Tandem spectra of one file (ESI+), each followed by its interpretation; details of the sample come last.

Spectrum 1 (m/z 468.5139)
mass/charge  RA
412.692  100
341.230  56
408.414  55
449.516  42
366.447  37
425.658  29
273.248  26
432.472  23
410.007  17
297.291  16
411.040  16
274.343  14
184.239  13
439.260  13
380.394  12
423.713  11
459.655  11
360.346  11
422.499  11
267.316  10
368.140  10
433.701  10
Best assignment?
Composition C31H66NO+; not identified further. This scan alone may not settle the call. Much of the strong signal is not assigned to this ion. Elutes at 69.9 min.

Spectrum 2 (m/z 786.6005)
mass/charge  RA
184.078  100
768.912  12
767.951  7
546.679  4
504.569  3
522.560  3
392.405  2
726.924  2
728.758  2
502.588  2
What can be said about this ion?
Composition C44H85NO8P+; not identified further. Much of the strong signal is not assigned to this ion. Elutes at 69.9 min.

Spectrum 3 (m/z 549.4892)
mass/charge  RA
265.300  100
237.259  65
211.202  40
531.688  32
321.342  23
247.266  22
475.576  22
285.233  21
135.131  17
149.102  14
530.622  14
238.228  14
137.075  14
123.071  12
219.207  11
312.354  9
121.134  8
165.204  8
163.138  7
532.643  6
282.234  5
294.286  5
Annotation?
Composition C35H65O4+; not identified further. This scan alone may not settle the call. Elutes at 69.7 min.

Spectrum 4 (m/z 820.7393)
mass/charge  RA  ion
549.550  100
521.548  50
577.579  43
575.606  39
547.563  37
523.583  36  C36H75O+
803.784  19
603.658  10
495.530  6
551.504  5  C35H67O4+
550.270  3
Which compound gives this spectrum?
Tentative composition C51H98NO6+. Elutes at 69.9 min.

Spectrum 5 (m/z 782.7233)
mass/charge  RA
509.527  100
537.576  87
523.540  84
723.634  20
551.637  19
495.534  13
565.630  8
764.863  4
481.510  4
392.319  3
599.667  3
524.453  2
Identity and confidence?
Tentative composition C48H96NO6+. Elutes at 70.0 min.

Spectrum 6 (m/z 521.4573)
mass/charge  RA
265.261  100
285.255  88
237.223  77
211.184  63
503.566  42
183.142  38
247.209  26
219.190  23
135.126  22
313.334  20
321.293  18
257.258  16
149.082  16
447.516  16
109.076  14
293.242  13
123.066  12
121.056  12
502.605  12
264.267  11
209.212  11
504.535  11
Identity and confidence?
Composition C33H61O4+; not identified further. This scan alone may not settle the call. Elutes at 69.7 min.

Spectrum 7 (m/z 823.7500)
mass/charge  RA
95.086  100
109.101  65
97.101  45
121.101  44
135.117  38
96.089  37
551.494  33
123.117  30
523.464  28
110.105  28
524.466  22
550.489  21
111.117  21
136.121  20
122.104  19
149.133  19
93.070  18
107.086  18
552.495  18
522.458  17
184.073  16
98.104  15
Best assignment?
Fragments with one fitting formula: 149.133 C11H17+, 135.117 C10H15+, 123.117 C9H15+, 121.101 C9H13+, 111.117 C8H15+, 109.101 C8H13+, 107.086 C8H11+, 97.101 C7H13+, 95.086 C7H11+, 93.070 C7H9+. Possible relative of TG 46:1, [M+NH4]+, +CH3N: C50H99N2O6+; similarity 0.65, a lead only. Elutes at 69.7 min.

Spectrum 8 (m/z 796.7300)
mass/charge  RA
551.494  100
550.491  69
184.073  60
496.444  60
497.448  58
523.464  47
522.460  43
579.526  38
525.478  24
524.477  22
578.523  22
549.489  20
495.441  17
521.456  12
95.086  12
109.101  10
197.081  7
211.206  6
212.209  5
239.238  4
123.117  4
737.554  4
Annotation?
Fragments with one fitting formula: 109.101 C8H13+, 95.086 C7H11+. Elutes at 69.5 min.

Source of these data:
Source: Homo sapiens
Acquired on: LTQ Orbitrap Velos
Treatment: icMERS-CoV infection
Material: primary human airway epithelial cells
Extract: MPLEx chloroform/methanol, lipid phase
Time: 12 h
Method: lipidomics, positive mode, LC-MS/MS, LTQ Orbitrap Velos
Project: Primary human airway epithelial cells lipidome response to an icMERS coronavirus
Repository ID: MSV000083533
